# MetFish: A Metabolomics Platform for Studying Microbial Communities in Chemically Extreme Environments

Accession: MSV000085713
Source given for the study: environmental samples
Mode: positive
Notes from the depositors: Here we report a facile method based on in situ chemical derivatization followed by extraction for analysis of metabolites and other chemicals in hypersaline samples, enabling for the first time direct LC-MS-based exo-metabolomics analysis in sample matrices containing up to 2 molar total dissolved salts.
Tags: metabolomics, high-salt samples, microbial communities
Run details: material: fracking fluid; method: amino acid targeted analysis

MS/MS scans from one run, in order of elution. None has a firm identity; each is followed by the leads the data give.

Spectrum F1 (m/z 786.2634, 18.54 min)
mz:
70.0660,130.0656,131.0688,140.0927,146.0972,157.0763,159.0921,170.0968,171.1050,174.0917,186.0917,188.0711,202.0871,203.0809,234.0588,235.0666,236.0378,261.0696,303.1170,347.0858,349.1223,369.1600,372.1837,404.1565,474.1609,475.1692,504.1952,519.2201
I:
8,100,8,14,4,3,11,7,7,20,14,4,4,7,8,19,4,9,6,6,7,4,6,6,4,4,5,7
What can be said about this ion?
By mass alone: 159.0921 C10H11N2+, 130.0656 C9H8N+, 70.0660 C4H8N+. Commonly read as 130.0656 (indole methylene), though other structures fit.

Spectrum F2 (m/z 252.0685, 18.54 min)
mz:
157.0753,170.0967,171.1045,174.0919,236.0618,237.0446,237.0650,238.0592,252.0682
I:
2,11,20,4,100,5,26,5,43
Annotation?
Likely formula C12H13NO3S ([M+H]+, ion C12H14NO3S+).

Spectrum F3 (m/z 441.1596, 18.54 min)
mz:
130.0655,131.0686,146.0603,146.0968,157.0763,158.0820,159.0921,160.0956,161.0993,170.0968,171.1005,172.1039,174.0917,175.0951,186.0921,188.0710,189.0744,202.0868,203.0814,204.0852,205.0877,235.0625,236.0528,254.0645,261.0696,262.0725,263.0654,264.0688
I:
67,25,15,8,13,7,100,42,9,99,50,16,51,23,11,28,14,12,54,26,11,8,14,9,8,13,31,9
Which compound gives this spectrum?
By mass alone: 159.0921 C10H11N2+, 158.0820 C7H12NO3+, 157.0763 C10H9N2+, 146.0968 C10H12N+, 130.0655 C9H8N+. Commonly read as 159.0921 (tryptophan immonium), 130.0655 (indole methylene), though other structures fit.

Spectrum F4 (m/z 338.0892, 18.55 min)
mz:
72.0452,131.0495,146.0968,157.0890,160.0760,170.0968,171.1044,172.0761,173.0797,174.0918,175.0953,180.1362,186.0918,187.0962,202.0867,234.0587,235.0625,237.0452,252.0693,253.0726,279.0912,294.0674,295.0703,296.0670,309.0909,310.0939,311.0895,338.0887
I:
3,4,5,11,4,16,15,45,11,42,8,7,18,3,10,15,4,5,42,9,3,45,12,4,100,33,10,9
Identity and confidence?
By mass alone: 146.0968 C10H12N+.

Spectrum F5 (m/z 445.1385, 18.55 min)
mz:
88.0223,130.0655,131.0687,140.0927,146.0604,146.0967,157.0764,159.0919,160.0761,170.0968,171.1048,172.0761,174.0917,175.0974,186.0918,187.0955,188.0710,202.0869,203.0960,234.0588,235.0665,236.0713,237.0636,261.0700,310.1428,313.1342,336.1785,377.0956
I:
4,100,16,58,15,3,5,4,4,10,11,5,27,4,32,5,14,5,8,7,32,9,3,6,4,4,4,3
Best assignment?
By mass alone: 157.0764 C10H9N2+, 130.0655 C9H8N+. Commonly read as 130.0655 (indole methylene), though other structures fit.

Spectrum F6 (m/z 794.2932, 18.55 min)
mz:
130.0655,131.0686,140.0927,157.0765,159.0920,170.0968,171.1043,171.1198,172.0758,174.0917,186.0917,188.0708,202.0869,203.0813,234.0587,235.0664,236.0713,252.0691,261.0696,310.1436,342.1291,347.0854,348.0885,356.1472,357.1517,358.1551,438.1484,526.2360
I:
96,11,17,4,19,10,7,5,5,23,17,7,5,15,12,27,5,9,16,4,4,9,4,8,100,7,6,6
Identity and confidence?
By mass alone: 159.0920 C10H11N2+, 130.0655 C9H8N+. Commonly read as 159.0920 (tryptophan immonium), 130.0655 (indole methylene), though other structures fit.

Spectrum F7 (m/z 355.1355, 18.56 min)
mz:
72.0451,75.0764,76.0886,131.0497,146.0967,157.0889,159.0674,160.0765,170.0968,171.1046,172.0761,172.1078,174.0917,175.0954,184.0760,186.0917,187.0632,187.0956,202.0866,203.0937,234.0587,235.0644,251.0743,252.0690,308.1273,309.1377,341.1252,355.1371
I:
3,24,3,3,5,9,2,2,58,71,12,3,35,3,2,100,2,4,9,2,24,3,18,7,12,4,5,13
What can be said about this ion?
By mass alone: 146.0967 C10H12N+.

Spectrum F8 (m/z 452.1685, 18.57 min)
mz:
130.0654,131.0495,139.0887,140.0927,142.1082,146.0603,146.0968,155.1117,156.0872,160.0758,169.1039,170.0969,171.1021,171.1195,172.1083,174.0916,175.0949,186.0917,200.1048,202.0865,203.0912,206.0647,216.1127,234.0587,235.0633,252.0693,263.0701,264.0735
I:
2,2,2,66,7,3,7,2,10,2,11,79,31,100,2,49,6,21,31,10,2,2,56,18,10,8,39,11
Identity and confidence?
By mass alone: 146.0968 C10H12N+.
